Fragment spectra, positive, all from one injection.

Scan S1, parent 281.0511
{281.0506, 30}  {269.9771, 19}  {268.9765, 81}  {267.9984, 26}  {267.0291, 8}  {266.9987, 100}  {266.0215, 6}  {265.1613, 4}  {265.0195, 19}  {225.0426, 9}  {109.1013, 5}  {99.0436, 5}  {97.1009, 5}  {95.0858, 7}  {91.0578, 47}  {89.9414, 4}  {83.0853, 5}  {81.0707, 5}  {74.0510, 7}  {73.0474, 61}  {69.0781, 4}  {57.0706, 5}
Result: Likely magnesium adduct ion: MgC8H16NO6Cl+. (p = 0.96). tR 862 s.

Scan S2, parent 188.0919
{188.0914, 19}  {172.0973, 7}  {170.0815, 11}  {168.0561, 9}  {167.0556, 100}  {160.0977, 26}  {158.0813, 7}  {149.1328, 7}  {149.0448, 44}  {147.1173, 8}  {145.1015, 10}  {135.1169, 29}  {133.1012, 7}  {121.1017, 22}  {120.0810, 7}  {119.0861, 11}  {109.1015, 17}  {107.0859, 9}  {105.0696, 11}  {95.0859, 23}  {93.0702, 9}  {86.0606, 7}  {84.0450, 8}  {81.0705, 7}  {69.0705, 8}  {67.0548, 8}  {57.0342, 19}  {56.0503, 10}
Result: Ion formula probably C8H14NO4+. This scan alone may not settle the call. Much of the strong signal is not assigned to this ion. tR 863 s.

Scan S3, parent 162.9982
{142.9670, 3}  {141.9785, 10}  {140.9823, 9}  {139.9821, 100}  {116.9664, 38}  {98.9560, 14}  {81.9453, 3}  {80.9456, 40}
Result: Likely inorganic or metal-containing ion. (p = 0.80). tR 860 s.

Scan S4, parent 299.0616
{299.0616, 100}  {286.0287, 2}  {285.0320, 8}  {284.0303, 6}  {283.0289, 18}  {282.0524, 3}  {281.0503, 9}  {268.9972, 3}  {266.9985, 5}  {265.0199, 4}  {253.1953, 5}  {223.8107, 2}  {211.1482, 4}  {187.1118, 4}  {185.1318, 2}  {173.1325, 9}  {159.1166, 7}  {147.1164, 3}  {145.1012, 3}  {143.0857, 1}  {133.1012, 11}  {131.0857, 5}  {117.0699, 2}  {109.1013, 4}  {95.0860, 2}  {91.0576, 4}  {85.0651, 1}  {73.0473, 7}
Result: Likely metal adduct ion. This scan alone may not settle the call. (p = 0.73). tR 865 s.

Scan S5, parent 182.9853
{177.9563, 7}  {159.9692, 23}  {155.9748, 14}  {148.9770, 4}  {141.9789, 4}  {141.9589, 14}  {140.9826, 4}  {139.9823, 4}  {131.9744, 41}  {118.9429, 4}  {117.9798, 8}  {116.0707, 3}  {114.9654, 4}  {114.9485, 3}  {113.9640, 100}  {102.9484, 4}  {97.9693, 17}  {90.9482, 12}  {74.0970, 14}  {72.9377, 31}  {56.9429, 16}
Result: Likely inorganic or metal-containing ion. (p = 0.80). tR 861 s.

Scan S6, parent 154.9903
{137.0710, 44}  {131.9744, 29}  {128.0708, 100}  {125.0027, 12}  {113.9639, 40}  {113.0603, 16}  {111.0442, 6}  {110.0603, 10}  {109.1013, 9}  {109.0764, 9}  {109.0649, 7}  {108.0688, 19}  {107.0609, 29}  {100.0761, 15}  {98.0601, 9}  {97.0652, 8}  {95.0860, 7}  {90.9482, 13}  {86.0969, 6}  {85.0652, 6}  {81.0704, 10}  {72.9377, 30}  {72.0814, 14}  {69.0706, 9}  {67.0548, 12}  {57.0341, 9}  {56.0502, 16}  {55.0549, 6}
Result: Likely iron adduct ion: FeC4H7N2O+. This scan alone may not settle the call. (p = 0.89). tR 862 s.

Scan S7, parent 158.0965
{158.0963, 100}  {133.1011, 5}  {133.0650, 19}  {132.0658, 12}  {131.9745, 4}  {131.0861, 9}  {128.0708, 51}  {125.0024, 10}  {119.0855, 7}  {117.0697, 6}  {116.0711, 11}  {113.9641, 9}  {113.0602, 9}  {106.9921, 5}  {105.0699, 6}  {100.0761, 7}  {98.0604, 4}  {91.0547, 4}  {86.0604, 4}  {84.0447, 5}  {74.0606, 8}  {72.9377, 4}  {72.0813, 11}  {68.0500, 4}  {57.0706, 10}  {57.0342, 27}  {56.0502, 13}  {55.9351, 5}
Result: Precursor loses HCN to 131.0861. By mass alone: 131.0861 C10H11+, 117.0697 C9H9+, 105.0699 C8H9+, 91.0547 C7H7+, 68.0500 C4H6N+. tR 865 s.

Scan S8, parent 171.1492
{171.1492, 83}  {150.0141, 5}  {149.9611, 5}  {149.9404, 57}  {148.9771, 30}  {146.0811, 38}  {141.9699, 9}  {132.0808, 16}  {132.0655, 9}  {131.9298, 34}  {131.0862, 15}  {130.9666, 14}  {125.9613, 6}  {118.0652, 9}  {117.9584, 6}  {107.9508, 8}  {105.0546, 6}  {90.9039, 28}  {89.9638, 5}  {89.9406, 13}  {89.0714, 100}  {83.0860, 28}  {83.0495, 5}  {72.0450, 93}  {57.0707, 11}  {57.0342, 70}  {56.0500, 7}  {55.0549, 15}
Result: C9H19N2O+; most likely C9H18N2O as [M+H]+. No structure assigned. (p = 0.81). tR 859 s.
Assigned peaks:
  55.0549 = C4H7+
  56.0500 = C3H6N+
  57.0342 = C3H5O+
  57.0707 = C4H9+
  72.0450 = C3H6NO+ (loss of C6H13N)
  83.0495 = C5H7O+ (loss of C4H12N2)
  83.0860 = C6H11+ (loss of C3H8N2O)
  89.0714 = C3H9N2O+ (loss of C6H10)
  171.1492 = C9H19N2O+ (precursor)

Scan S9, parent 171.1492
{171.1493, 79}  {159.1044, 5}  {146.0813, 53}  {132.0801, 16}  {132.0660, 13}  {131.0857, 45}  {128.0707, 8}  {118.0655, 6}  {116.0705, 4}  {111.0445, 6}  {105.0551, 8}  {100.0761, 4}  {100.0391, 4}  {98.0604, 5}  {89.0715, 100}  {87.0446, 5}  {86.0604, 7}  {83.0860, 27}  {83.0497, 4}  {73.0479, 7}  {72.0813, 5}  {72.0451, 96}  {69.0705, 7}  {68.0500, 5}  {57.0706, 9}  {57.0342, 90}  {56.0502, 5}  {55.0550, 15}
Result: C9H19N2O+; most likely C9H18N2O as [M+H]+. No structure assigned. (p = 0.74). tR 865 s.
Assigned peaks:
  55.0550 = C4H7+
  56.0502 = C3H6N+
  57.0342 = C3H5O+
  57.0706 = C4H9+
  68.0500 = C4H6N+
  69.0705 = C5H9+
  72.0451 = C3H6NO+ (loss of C6H13N)
  72.0813 = C4H10N+ (loss of C5H9NO)
  83.0497 = C5H7O+ (loss of C4H12N2)
  83.0860 = C6H11+ (loss of C3H8N2O)
  86.0604 = C4H8NO+ (loss of C5H11N)
  89.0715 = C3H9N2O+ (loss of C6H10)
  98.0604 = C5H8NO+ (loss of C4H11N)
  100.0761 = C5H10NO+ (loss of C4H9N)
  171.1493 = C9H19N2O+ (precursor)

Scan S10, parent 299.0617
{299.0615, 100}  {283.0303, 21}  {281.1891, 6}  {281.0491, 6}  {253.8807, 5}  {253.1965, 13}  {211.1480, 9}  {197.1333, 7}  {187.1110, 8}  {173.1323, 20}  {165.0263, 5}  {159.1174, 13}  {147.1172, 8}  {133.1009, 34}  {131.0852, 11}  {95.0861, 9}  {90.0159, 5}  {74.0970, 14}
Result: By mass alone: 95.0861 C7H11+, 74.0970 C4H12N+. tR 859 s.

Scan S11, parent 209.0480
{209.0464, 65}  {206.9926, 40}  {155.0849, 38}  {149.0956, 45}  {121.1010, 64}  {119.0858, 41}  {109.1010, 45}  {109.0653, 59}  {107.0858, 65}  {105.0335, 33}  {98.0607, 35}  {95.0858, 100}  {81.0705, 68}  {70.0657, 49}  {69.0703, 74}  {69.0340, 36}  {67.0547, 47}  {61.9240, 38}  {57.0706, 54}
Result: Likely siloxane background ion. This scan alone may not settle the call. (p = 0.93). tR 863 s.

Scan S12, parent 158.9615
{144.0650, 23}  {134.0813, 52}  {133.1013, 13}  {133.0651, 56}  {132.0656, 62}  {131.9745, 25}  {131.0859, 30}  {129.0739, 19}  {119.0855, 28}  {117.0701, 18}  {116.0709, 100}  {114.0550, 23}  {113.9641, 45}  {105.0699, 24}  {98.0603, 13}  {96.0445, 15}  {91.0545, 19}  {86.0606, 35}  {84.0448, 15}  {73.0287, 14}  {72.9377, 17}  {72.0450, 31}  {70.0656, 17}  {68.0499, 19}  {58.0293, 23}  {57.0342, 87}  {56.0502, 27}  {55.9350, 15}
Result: Likely inorganic or metal-containing ion. This scan alone may not settle the call. (p = 0.78). tR 862 s.

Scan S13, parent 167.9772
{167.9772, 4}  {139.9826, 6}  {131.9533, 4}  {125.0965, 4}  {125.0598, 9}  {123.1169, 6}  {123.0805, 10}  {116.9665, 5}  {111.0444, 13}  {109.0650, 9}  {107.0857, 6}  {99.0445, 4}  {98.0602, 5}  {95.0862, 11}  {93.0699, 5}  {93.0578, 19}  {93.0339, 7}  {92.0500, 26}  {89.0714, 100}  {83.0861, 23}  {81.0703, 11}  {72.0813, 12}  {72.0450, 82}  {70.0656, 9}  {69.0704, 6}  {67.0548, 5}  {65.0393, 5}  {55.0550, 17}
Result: Unassigned. tR 862 s.

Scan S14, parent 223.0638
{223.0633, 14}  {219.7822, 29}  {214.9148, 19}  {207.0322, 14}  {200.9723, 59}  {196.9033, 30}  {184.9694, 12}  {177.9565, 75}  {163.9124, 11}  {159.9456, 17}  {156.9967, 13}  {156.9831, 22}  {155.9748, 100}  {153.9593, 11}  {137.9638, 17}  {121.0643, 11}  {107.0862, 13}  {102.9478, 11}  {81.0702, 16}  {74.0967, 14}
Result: By mass alone: 81.0702 C6H9+. tR 861 s.

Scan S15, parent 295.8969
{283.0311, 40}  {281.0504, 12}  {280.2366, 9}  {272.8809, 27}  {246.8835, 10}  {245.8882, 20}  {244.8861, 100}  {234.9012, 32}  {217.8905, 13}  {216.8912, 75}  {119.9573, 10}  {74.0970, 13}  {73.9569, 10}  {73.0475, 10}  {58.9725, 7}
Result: Likely inorganic or metal-containing ion. (p = 0.80). tR 861 s.

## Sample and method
MS platform: Q Exactive HF
Preparation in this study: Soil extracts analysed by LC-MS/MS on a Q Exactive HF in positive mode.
Run type: pooled QC
Study: Tuebingen Forest Soil Meta-Metabolome
MassIVE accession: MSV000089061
